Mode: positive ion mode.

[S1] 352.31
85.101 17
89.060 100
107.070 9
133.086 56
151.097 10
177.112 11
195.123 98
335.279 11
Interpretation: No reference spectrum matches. Formula: undetermined. Fragments with one fitting formula: 133.086 C6H13O3+, 107.070 C4H11O3+, 89.060 C4H9O2+, 85.101 C6H13+. Often a marker: 133.086 (polyethylene glycol unit), 89.060 (polyethylene glycol unit); isomers are possible. tR 620 s.

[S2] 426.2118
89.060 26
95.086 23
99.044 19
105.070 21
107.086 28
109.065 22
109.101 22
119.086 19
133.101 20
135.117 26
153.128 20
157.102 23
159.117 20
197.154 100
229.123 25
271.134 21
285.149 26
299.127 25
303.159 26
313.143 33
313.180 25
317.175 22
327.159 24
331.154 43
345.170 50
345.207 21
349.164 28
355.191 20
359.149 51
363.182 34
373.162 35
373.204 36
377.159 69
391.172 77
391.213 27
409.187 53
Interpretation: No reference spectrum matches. Formula: undetermined. Fragments with one fitting formula: 159.117 C12H15+, 157.102 C12H13+, 153.128 C10H17O+, 135.117 C10H15+, 133.101 C10H13+, 119.086 C9H11+, 109.101 C8H13+, 109.065 C7H9O+, 107.086 C8H11+, 105.070 C8H9+, 99.044 C5H7O2+, 95.086 C7H11+, 89.060 C4H9O2+. Often a marker: 89.060 (polyethylene glycol unit); isomers are possible. tR 454 s.

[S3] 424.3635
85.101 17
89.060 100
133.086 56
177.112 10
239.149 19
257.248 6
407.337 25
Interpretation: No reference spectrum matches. Formula: undetermined. Fragments with one fitting formula: 133.086 C6H13O3+, 89.060 C4H9O2+, 85.101 C6H13+. Often a marker: 133.086 (polyethylene glycol unit), 89.060 (polyethylene glycol unit); isomers are possible. tR 654 s.

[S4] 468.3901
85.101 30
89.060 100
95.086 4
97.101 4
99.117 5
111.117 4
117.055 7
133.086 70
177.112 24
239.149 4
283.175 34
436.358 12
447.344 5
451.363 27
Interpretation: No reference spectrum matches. Formula: undetermined. Fragments with one fitting formula: 133.086 C6H13O3+, 117.055 C5H9O3+, 99.117 C7H15+, 89.060 C4H9O2+, 85.101 C6H13+. Often a marker: 133.086 (polyethylene glycol unit), 89.060 (polyethylene glycol unit); isomers are possible. tR 641 s.

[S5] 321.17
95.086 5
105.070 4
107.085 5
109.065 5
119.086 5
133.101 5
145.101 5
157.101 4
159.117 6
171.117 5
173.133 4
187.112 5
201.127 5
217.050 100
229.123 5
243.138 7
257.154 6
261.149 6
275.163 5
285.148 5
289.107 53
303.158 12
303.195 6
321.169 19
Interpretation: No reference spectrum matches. Formula: undetermined. Fragments with one fitting formula: 159.117 C12H15+, 145.101 C11H13+, 119.086 C9H11+. tR 461 s.

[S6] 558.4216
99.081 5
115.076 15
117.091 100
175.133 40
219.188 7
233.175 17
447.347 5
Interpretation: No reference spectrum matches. Formula: undetermined. Fragments with one fitting formula: 117.091 C6H13O2+, 115.076 C6H11O2+, 99.081 C6H11O+. tR 510 s.

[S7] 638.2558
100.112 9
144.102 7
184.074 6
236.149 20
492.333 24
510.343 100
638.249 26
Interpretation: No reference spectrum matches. Formula: undetermined. Fragments with one fitting formula: 144.102 C7H14NO2+, 100.112 C6H14N+. tR 532 s.

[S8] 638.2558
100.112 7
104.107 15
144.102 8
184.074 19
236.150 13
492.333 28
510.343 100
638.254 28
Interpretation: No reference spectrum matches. Formula: undetermined. Fragments with one fitting formula: 144.102 C7H14NO2+, 104.107 C5H14NO+, 100.112 C6H14N+. tR 555 s.

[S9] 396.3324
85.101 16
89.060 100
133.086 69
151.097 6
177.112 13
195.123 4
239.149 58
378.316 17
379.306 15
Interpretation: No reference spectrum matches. Formula: undetermined. Fragments with one fitting formula: 151.097 C6H15O4+, 133.086 C6H13O3+, 89.060 C4H9O2+, 85.101 C6H13+. Often a marker: 133.086 (polyethylene glycol unit), 89.060 (polyethylene glycol unit); isomers are possible. tR 621 s.

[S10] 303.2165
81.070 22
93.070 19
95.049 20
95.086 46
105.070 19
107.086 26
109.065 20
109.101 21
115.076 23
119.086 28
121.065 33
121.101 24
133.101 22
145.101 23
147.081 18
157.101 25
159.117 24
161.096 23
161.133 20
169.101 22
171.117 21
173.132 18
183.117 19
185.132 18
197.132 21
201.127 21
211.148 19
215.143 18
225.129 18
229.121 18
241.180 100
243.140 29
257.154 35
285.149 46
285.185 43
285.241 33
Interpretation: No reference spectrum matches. Formula: undetermined. Fragments with one fitting formula: 171.117 C13H15+, 115.076 C6H11O2+, 109.101 C8H13+, 95.086 C7H11+, 95.049 C6H7O+, 93.070 C7H9+, 81.070 C6H9+. tR 517 s.

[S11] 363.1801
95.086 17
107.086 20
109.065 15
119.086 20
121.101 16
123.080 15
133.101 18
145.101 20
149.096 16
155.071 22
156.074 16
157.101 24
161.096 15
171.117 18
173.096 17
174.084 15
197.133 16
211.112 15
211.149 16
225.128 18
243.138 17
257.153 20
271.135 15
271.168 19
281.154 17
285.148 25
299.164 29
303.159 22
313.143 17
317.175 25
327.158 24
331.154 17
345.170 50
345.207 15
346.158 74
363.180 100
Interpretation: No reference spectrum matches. Formula: undetermined. Fragments with one fitting formula: 171.117 C13H15+, 157.101 C12H13+, 155.071 C8H11O3+, 149.096 C10H13O+, 145.101 C11H13+, 133.101 C10H13+, 123.080 C8H11O+, 121.101 C9H13+, 119.086 C9H11+, 109.065 C7H9O+, 107.086 C8H11+, 95.086 C7H11+. tR 453 s.

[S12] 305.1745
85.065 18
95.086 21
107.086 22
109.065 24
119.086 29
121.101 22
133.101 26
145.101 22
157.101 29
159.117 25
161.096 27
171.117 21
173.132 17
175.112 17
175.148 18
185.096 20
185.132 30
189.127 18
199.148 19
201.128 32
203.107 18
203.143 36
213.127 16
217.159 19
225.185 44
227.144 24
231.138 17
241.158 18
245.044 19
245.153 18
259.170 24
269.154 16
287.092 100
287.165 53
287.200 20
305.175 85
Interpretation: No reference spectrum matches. Formula: undetermined. Fragments with one fitting formula: 173.132 C13H17+, 171.117 C13H15+, 159.117 C12H15+, 157.101 C12H13+, 145.101 C11H13+, 133.101 C10H13+, 121.101 C9H13+, 119.086 C9H11+, 109.065 C7H9O+, 107.086 C8H11+, 95.086 C7H11+, 85.065 C5H9O+. tR 491 s.

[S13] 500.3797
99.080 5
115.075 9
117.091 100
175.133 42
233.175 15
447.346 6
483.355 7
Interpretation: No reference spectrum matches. Formula: undetermined. Fragments with one fitting formula: 117.091 C6H13O2+, 115.075 C6H11O2+. tR 464 s.

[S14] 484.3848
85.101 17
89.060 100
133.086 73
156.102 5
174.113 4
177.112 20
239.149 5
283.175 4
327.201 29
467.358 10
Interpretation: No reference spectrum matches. Formula: undetermined. Fragments with one fitting formula: 156.102 C8H14NO2+, 133.086 C6H13O3+, 89.060 C4H9O2+, 85.101 C6H13+. Often a marker: 133.086 (polyethylene glycol unit), 89.060 (polyethylene glycol unit); isomers are possible. tR 614 s.

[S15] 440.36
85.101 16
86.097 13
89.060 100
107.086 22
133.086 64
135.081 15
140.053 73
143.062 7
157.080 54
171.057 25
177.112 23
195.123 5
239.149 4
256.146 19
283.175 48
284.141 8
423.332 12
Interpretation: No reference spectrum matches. Formula: undetermined. Fragments with one fitting formula: 135.081 C9H11O+, 133.086 C6H13O3+, 107.086 C8H11+, 89.060 C4H9O2+, 86.097 C5H12N+, 85.101 C6H13+. Often a marker: 133.086 (polyethylene glycol unit), 89.060 (polyethylene glycol unit); isomers are possible. tR 615 s.

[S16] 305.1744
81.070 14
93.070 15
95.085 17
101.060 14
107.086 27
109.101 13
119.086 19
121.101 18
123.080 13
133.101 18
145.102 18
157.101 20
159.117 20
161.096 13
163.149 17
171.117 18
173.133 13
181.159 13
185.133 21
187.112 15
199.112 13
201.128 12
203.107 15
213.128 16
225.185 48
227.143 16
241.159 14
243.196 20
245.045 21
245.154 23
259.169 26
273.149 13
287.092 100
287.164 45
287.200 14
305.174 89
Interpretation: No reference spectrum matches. Formula: undetermined. Fragments with one fitting formula: 173.133 C13H17+, 171.117 C13H15+, 163.149 C12H19+, 159.117 C12H15+, 157.101 C12H13+, 145.102 C11H13+, 133.101 C10H13+, 123.080 C8H11O+, 121.101 C9H13+, 119.086 C9H11+, 109.101 C8H13+, 107.086 C8H11+, 101.060 C5H9O2+, 95.085 C7H11+, 93.070 C7H9+, 81.070 C6H9+. tR 498 s.

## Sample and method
Source given for the study: environmental samples
Mass spectrometer: Q Exactive
Material: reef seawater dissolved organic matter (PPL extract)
Setting: coral reef, Moorea
Extract: solid-phase extraction (PPL)
Dataset: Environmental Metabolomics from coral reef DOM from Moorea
